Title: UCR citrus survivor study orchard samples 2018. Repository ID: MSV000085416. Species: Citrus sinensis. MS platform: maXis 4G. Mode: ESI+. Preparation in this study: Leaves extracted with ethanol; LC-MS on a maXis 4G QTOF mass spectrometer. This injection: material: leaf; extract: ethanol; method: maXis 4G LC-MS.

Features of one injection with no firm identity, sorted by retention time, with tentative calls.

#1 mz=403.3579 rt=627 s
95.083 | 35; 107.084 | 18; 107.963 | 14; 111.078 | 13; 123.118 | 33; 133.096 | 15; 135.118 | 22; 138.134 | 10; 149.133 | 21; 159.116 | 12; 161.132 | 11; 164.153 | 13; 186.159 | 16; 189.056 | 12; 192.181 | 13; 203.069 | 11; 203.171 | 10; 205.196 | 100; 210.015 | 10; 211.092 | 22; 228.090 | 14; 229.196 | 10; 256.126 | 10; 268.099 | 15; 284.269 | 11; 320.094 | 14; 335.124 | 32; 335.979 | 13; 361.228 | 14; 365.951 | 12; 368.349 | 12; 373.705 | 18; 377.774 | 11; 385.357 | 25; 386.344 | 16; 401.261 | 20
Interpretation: Low-mass fragments fit 161.132 C12H17+, 159.116 C12H15+, 133.096 C5H13N2O2+, 123.118 C9H15+.

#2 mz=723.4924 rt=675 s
81.069 | 12 <C6H9+>; 83.085 | 11 <C6H11+>; 95.086 | 12 <C7H11+>; 107.087 | 6; 119.088 | 5; 123.115 | 7; 135.113 | 7; 148.997 | 41 <C2H7NaO4P+>; 150.140 | 5; 163.150 | 11; 179.069 | 5 <C8H12NaO3+>; 183.041 | 15; 184.075 | 6; 189.008 | 5; 209.118 | 6 <C12H17O3+>; 263.139 | 6 <C10H25NaO4P+>; 310.138 | 6; 335.262 | 8; 383.219 | 8; 385.190 | 6; 453.113 | 7; 465.236 | 6 <C23H39NaO6P+>; 467.260 | 6; 575.500 | 17 <C35H68NaO4+>; 597.488 | 100; 598.252 | 5; 598.490 | 26; 599.503 | 30 <C37H68NaO4+>; 600.501 | 10; 601.517 | 33 <C37H70NaO4+>; 602.519 | 9; 627.169 | 6; 629.468 | 5; 720.479 | 6; 721.484 | 27; 723.497 | 78 <C39H73NaO8P+ (precursor)>
Interpretation: [M+Na]+ of C39H73O8P; a weak lead is 1-palmitoyl-2-linoleoyl-glycero-3-phosphoethanol, CCCCCC=CCC=CCCCCCCCC(=O)OC(COC(=O)CCCCCCCCCCCCCCC)COP(=O)(O)OCC or something close to it.
Ranked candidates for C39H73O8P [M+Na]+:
1-palmitoyl-2-linoleoyl-glycero-3-phosphoethanol, CCCCCC=CCC=CCCCCCCCC(=O)OC(COC(=O)CCCCCCCCCCCCCCC)COP(=O)(O)OCC (18%)
CCCCCC=CCC=CCCCCCCCC(=O)OC(COC(=O)C(C)CCCCCCCCCCCCC)COP(=O)(O)OCC (5%)
CCCCC=CCC=CCCCCCCCC(=O)OC(COC(=O)CCCCCCCCCCCCCCCC)COP(=O)(O)OCC (3%)
other (74%)

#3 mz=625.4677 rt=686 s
111.045 | 6 <C6H7O2+>; 123.039 | 5; 123.119 | 7; 135.117 | 16 <C10H15+>; 137.059 | 65 <C8H9O2+>; 138.066 | 7; 149.097 | 7; 151.077 | 8; 161.134 | 8; 163.110 | 9; 195.101 | 5 <C11H15O3+>; 221.190 | 10 <C15H25O+>; 231.173 | 22; 232.180 | 6; 249.189 | 9; 250.190 | 9; 277.178 | 63; 278.187 | 11 <C17H26O3+•>; 295.191 | 5 <C17H27O4+>; 313.274 | 72 <C19H37O3+>; 314.277 | 14; 323.147 | 8; 351.214 | 20; 352.214 | 9; 371.098 | 7; 398.187 | 5; 446.203 | 7; 452.039 | 5; 497.422 | 17 <C30H57O5+>; 589.447 | 100 <C36H61O6+ loss of 2 H2O>; 590.368 | 6; 590.444 | 30; 591.454 | 13; 607.475 | 10; 622.025 | 10; 622.318 | 5
Interpretation: Tentative composition C36H65O8+.
